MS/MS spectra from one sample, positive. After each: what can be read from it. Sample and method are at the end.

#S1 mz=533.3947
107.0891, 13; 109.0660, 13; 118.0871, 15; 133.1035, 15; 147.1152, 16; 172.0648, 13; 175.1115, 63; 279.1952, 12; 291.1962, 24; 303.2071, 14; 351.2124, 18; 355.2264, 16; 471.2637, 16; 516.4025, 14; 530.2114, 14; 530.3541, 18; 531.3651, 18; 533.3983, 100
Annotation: Low-mass fragments fit 118.0871 C5H12NO2+, 109.0660 C7H9O+. It comes off at 315 s.

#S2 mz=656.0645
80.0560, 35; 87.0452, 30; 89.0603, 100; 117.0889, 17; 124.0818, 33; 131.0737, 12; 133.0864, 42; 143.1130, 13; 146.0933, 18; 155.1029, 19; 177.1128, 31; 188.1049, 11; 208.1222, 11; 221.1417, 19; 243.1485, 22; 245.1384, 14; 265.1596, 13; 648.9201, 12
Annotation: Low-mass fragments fit 89.0603 C4H9O2+. Possible markers: 89.0603 (polyethylene glycol unit). It comes off at 268 s.

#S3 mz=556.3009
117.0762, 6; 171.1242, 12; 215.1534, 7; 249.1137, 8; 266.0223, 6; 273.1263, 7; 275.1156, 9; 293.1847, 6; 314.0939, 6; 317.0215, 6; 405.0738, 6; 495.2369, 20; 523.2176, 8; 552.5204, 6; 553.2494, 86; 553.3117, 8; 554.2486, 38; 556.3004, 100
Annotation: Low-mass fragments fit 171.1242 C7H15N4O+. It comes off at 174 s.

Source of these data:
Species: Homo sapiens
Acquired on: maXis
Study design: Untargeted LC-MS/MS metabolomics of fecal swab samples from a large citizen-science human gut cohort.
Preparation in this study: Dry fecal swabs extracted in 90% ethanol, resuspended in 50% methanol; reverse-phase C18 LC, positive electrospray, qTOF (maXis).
Clinical group: healthy
Extract: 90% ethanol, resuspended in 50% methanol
Material: feces
Project: AmericanGut3K dataset
